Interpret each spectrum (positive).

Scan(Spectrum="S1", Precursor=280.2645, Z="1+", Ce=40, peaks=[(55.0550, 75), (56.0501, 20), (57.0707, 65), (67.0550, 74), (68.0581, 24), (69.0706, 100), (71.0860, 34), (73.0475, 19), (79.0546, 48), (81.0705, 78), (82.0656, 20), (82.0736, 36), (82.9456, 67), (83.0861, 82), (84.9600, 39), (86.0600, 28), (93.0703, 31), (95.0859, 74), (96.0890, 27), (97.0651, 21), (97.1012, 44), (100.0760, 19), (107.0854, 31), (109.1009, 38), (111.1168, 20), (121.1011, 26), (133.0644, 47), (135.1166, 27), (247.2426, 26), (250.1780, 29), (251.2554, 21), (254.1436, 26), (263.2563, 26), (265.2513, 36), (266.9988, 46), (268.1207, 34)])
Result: A weak lead: SPB 18:2;O2, C18H35NO2, [M+H-H2O]+. A better scan would help confirm this. It comes off at 7.3 min.
Peak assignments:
- 135.1166 C10H15+
- 121.1011 C9H13+
- 111.1168 C8H15+
- 109.1009 C8H13+
- 107.0854 C8H11+
- 100.0760 C5H10NO+
- 97.1012 C7H13+
- 97.0651 C6H9O+
- 95.0859 C7H11+
- 93.0703 C7H9+
- 86.0600 C4H8NO+
- 83.0861 C6H11+
- 82.0656 C5H8N+
- 81.0705 C6H9+
- 79.0546 C6H7+
- 71.0860 C5H11+
- 69.0706 C5H9+
- 67.0550 C5H7+
- 57.0707 C4H9+
- 56.0501 C3H6N+
- 55.0550 C4H7+

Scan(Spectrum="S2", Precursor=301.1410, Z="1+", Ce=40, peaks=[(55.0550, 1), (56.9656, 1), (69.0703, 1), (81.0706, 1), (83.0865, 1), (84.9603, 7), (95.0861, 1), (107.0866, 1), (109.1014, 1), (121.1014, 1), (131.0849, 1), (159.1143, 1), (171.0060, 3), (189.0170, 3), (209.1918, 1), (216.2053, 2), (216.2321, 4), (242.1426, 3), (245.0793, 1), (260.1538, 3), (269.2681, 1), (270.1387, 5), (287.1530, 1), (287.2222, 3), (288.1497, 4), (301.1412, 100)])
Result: Composition C16H22NaO4+; not identified further. A better scan would help confirm this. It comes off at 7.3 min.

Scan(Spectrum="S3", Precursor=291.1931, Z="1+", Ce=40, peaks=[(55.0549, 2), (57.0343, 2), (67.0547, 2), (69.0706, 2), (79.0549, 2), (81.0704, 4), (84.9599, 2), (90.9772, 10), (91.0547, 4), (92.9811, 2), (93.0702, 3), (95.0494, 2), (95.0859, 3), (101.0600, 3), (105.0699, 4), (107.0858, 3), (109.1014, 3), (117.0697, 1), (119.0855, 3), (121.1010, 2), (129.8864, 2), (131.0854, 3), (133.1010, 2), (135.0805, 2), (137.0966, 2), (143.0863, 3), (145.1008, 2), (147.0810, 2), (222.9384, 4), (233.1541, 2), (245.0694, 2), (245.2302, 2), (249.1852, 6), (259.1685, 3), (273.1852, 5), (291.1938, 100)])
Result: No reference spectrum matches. Formula: undetermined. Precursor loses CH4O to 259.1685. By mass alone: 145.1008 C11H13+, 137.0966 C9H13O+, 121.1010 C9H13+, 109.1014 C8H13+, 107.0858 C8H11+, 101.0600 C5H9O2+, 95.0859 C7H11+, 95.0494 C6H7O+, 93.0702 C7H9+, 91.0547 C7H7+, 81.0704 C6H9+, 79.0549 C6H7+, 69.0706 C5H9+, 67.0547 C5H7+, 57.0343 C3H5O+, 55.0549 C4H7+. Commonly read as 91.0547 (benzyl or tropylium), though other structures fit. It comes off at 7.3 min.

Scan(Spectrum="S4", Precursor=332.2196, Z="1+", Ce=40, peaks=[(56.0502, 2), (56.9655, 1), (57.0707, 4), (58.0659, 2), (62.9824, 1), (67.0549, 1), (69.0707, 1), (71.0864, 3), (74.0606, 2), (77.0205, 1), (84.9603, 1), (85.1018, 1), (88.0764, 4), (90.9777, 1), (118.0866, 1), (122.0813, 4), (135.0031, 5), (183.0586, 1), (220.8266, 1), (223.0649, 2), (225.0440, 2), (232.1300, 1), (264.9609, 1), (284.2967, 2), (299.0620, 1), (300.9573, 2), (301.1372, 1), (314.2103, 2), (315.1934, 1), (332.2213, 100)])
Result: Ion formula probably C20H30NO3+. It comes off at 7.3 min.
Peak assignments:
- 332.2213 C20H30NO3+ (precursor)
- 122.0813 C4H12NO3+
- 118.0866 C5H12NO2+
- 88.0764 C4H10NO+
- 85.1018 C6H13+
- 74.0606 C3H8NO+
- 71.0864 C5H11+
- 69.0707 C5H9+
- 67.0549 C5H7+
- 58.0659 C3H8N+
- 57.0707 C4H9+
- 56.0502 C3H6N+

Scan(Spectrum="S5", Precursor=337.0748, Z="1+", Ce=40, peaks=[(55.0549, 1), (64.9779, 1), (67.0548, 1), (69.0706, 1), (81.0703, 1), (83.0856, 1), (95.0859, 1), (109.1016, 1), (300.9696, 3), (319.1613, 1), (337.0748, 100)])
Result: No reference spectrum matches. Formula: undetermined. By mass alone: 109.1016 C8H13+, 95.0859 C7H11+, 83.0856 C6H11+, 81.0703 C6H9+, 69.0706 C5H9+, 67.0548 C5H7+, 55.0549 C4H7+. It comes off at 7.4 min.

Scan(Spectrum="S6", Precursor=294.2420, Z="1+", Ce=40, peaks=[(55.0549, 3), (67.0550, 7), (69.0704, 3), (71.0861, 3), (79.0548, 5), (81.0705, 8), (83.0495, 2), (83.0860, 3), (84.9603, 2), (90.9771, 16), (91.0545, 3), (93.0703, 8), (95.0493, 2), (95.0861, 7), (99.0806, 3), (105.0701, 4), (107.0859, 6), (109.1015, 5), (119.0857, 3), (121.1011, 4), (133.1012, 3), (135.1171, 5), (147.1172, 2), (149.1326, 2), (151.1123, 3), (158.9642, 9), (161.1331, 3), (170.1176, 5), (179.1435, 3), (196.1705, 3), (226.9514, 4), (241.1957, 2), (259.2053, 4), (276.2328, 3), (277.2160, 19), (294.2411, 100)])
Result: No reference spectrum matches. Formula: undetermined. Precursor loses NH3 to 277.2160, H2O to 276.2328, H2O + NH3 to 259.2053. By mass alone: 161.1331 C12H17+, 151.1123 C10H15O+, 149.1326 C11H17+, 147.1172 C11H15+, 135.1171 C10H15+, 133.1012 C10H13+, 121.1011 C9H13+, 119.0857 C9H11+, 109.1015 C8H13+, 107.0859 C8H11+, 105.0701 C8H9+, 99.0806 C6H11O+, 95.0861 C7H11+, 95.0493 C6H7O+, 93.0703 C7H9+, 91.0545 C7H7+, 83.0860 C6H11+, 83.0495 C5H7O+, 81.0705 C6H9+, 79.0548 C6H7+, 71.0861 C5H11+, 69.0704 C5H9+, 67.0550 C5H7+, 55.0549 C4H7+. Commonly read as 91.0545 (benzyl or tropylium), though other structures fit. It comes off at 7.3 min.

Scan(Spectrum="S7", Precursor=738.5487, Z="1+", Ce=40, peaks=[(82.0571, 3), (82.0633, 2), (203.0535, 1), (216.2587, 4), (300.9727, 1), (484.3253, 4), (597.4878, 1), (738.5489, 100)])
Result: Probably HexCer 34:1;O3, C40H77NO9, as [M+Na]+. A better scan would help confirm this. It comes off at 7.4 min.
Peak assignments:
- 738.5489 C40H77NNaO9+ (precursor)
- 484.3253 C24H47NNaO7+
- 203.0535 C6H12NaO6+
- 82.0633 C3H9NNa+

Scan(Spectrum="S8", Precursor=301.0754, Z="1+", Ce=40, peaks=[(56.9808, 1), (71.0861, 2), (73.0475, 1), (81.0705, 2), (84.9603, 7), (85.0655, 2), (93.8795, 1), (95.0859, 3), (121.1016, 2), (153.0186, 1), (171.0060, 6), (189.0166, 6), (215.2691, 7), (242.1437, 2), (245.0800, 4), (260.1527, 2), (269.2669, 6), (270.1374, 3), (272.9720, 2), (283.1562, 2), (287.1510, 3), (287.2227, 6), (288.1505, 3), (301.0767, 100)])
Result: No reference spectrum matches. Formula: undetermined. By mass alone: 121.1016 C9H13+, 95.0859 C7H11+, 85.0655 C5H9O+, 81.0705 C6H9+, 71.0861 C5H11+. The spectrum may be mixed. It comes off at 7.3 min.

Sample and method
Organism: Triticum aestivum
Acquired on: Thermo Q Exactive HF-X Orbitrap
Method: positive polarity, C18
Extract: 80% methanol
Strain: Zhengmai 7698
Material: grain
This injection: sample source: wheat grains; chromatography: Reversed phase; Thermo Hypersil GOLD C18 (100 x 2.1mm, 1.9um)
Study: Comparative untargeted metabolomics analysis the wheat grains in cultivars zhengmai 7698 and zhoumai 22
